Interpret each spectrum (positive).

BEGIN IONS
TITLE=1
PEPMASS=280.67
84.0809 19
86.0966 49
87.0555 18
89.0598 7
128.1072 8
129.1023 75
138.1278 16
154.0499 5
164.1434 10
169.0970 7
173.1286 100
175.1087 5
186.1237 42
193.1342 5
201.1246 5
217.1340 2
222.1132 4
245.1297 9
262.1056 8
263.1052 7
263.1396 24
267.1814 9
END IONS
Not annotated. Retention time: 2.3 min.

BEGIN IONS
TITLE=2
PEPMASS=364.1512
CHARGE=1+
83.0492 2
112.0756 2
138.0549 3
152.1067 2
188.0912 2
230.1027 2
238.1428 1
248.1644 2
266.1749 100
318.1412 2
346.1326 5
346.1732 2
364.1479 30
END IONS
Not annotated. Retention time: 2.5 min.

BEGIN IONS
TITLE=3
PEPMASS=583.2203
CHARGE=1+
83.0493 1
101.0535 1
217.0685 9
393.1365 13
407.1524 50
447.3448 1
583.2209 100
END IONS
Unknown. Retention time: 2.3 min.

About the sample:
Source given for the study: environmental samples
Acquired on: Q Exactive
This injection: setting: coral reef; material: coral reef seawater dissolved organic matter; extract: PPL solid phase extraction
Title: Coral Reef DOM - HRAMP
Repository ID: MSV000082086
